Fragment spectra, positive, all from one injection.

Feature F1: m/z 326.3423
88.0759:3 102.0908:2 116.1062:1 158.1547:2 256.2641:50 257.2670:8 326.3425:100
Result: Assigned ions: 256.2641 C16H34NO+, 102.0908 C5H12NO+, 88.0759 C4H10NO+. C21H44NO+; most likely C21H43NO as [M+H]+. No structure assigned. Class: Fatty Acyls. Confidence 1.00. RT = 547 s.
Ranked candidates for C21H43NO [M+H]+: amylamine-C16:0, CCCCCCCCCCCCCCCC(=O)NCCCCC, p=0.16 | N-(3-methylbutyl)hexadecanamide, CCCCCCCCCCCCCCCC(=O)NCCC(C)C, p=0.10 | CCCCCCCCCCCCCCCC(=O)NCC(C)CC (in silico), p=0.06 | something else, p=0.68

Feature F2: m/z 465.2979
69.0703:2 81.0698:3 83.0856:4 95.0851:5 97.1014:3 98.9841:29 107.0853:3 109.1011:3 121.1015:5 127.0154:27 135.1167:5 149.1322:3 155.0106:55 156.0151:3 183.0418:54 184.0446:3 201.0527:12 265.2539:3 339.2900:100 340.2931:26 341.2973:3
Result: Assigned ions: 339.2900 C21H39O3+, 201.0527 C5H14O6P+, 183.0418 C5H12O5P+, 155.0106 C3H8O5P+, 127.0154 C2H8O4P+, 98.9841 H4O4P+. Tentatively CCCCCCCCC=CCCCCCCCC(=O)OCC(O)COP(=O)(O)OCC or a related isomer (C23H45O7P, [M+H]+). Class: Glycerophospholipids. Confidence 0.51. RT = 462 s.
Ranked candidates for C23H45O7P [M+H]+: CCCCCCCCC=CCCCCCCCC(=O)OCC(O)COP(=O)(O)OCC, p=0.51 | CCCCCCCCC=CCCCCCCCC(=O)OCC(O)COP(=O)(OC)OC, p=0.10 | something else, p=0.39

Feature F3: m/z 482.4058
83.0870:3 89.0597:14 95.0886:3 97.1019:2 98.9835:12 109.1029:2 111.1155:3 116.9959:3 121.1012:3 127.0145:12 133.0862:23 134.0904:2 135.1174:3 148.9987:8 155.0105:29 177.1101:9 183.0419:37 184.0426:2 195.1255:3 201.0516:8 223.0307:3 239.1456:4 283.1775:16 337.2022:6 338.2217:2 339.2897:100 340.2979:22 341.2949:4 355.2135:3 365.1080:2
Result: Composition C25H56NO7+; not identified further. This scan alone may not settle the call. Some main peaks are unassigned, so the spectrum may be mixed. RT = 466 s

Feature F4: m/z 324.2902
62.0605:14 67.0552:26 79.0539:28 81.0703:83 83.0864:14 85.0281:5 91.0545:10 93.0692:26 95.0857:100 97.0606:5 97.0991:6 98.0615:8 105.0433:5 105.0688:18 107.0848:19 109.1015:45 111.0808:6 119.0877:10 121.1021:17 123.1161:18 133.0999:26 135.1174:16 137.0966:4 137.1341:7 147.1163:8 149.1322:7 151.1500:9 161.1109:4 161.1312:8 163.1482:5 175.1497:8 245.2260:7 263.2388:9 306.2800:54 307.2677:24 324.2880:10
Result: Mass differences fit H2O to 306.2800. Peaks explained: 95.0857 C7H11+, 81.0703 C6H9+. C20H38NO2+; most likely C20H37NO2 as [M+H]+. No structure assigned. Confidence 0.98. RT = 440 s

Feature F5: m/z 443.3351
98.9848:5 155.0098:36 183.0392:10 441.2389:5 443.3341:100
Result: Ion formula probably C23H48NaO6+. Another ion of the same compound would help confirm this. RT = 468 s

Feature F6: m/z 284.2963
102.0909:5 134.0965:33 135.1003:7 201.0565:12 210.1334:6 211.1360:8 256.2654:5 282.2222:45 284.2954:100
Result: Mass differences fit C2H4 to 256.2654. Ion formula probably C18H38NO+. RT = 507 s

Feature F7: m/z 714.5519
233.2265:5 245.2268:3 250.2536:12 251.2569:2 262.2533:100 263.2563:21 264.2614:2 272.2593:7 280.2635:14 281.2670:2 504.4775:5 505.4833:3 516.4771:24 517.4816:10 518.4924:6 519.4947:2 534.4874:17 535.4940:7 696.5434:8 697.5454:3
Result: Mass differences fit C6H12O6 to 534.4874. Fragment formulas: 534.4874 C34H64NO3+, 516.4771 C34H62NO2+, 280.2635 C18H34NO+, 262.2533 C18H32N+. A weak lead: HexCer 34:2;O3, C40H75NO9, [M+H]+. Confidence 0.53. RT = 573 s

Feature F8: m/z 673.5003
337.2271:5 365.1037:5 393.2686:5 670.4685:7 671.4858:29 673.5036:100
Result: Ion formula probably C39H70NaO7+. This scan alone may not settle the call. RT = 579 s

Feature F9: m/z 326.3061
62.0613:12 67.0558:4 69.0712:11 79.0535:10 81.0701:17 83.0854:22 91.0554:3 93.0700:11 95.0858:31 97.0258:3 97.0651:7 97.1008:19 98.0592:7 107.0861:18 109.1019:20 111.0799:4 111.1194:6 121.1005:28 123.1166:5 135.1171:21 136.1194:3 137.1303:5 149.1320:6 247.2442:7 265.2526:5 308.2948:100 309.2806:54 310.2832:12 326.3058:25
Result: Mass differences fit NH3 to 309.2806, H2O to 308.2948. Assigned ions: 308.2948 C20H38NO+, 121.1005 C9H13+, 95.0858 C7H11+, 83.0854 C6H11+. A weak lead: NAE 18:1, C20H39NO2, [M+H]+. Confidence 0.52. RT = 467 s

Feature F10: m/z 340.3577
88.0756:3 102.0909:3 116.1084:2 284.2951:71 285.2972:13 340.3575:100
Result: Mass differences fit C4H8 to 284.2951. Peaks explained: 284.2951 C18H38NO+, 102.0909 C5H12NO+, 88.0756 C4H10NO+. Tentatively N-butyloctadecanamide, CCCCCCCCCCCCCCCCCC(=O)NCCCC or a related isomer (C22H45NO, [M+H]+). Confidence 0.51. RT = 568 s.
Ranked candidates for C22H45NO [M+H]+: N-butyloctadecanamide, CCCCCCCCCCCCCCCCCC(=O)NCCCC, p=0.13 | something else, p=0.87

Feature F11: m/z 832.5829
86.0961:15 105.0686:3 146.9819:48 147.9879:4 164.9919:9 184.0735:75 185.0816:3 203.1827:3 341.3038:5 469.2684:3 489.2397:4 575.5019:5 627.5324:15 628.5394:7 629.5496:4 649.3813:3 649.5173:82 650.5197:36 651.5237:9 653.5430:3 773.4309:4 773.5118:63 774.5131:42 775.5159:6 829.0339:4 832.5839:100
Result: Ion formula probably C46H84NNaO8P+. Class: Glycerophospholipids. Confidence 0.61. RT = 551 s

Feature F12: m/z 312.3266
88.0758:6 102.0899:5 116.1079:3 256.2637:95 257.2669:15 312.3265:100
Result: Mass differences fit C4H8 to 256.2637. Peaks explained: 256.2637 C16H34NO+, 88.0758 C4H10NO+. C20H42NO+; most likely C20H41NO as [M+H]+. No structure assigned. Confidence 0.99. RT = 533 s.
Ranked candidates for C20H41NO [M+H]+: Palmitamide, N-isobutyl-, CCCCCCCCCCCCCCCC(=O)NCC(C)C, p=0.09 | N-butylhexadecanamide, CCCCCCCCCCCCCCCC(=O)NCCCC, p=0.08 | something else, p=0.83

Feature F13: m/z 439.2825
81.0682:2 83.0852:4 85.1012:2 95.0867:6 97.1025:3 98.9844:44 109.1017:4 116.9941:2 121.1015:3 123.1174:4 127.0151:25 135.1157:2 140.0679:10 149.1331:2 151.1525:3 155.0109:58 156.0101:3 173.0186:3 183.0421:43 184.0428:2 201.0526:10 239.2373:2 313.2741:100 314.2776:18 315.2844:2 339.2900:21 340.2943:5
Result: Fragment formulas: 339.2900 C21H39O3+, 313.2741 C19H37O3+, 183.0421 C5H12O5P+, 155.0109 C3H8O5P+, 127.0151 C2H8O4P+, 98.9844 H4O4P+. Tentatively CCCCCCCCCCCCCCCC(=O)OCC(O)COP(=O)(O)OCC or a related isomer (C21H43O7P, [M+H]+). Class: Glycerophospholipids. Confidence 0.67. RT = 453 s.
Ranked candidates for C21H43O7P [M+H]+: CCCCCCCCCCCCCCCC(=O)OCC(O)COP(=O)(O)OCC, p=0.67 | CCCCCCCCCCCCCCCC(=O)OCC(O)COP(=O)(OC)OC, p=0.07 | something else, p=0.26

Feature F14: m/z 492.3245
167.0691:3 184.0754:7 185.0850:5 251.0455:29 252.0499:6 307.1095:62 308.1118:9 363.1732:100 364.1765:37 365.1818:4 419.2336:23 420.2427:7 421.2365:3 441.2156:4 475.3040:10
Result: Fragments: 419.2336 C24H36O4P+, 363.1732 C20H28O4P+, 307.1095 C16H20O4P+. Tentatively bis(2,4-ditert-butylphenyl) hydrogen phosphate, CC(C)(C)c1ccc(OP(=O)(O)Oc2ccc(C(C)(C)C)cc2C(C)(C)C)c(C(C)(C)C)c1 (C28H43O4P, [M+NH4]+). Class: Organic phosphoric acids and derivatives. Confidence 0.63. RT = 485 s.
Ranked candidates for C28H43O4P [M+NH4]+: bis(2,4-ditert-butylphenyl) hydrogen phosphate, CC(C)(C)c1ccc(OP(=O)(O)Oc2ccc(C(C)(C)C)cc2C(C)(C)C)c(C(C)(C)C)c1, p=0.63 | bis(2,6-ditert-butylphenyl) hydrogen phosphate, CC(C)(C)c1cccc(C(C)(C)C)c1OP(=O)(O)Oc1c(C(C)(C)C)cccc1C(C)(C)C, p=0.04 | bis(3,5-ditert-butylphenyl) hydrogen phosphate, CC(C)(C)c1cc(OP(=O)(O)Oc2cc(C(C)(C)C)cc(C(C)(C)C)c2)cc(C(C)(C)C)c1, p=0.03 | something else, p=0.30

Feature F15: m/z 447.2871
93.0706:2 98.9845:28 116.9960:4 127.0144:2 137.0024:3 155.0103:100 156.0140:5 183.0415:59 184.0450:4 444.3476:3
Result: Ion formula probably C23H44O6P+. Another ion of the same compound would help confirm this. Confidence 0.84. RT = 461 s

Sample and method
Source given for the study: food metagenome
MS platform: maXis
Preparation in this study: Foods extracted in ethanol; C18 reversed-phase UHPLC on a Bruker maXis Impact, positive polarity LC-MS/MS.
Extract: ethanol
Dose: 1x dilution
Method: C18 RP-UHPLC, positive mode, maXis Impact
Material: food
Dataset: FOOD Project - Plate 1
Repository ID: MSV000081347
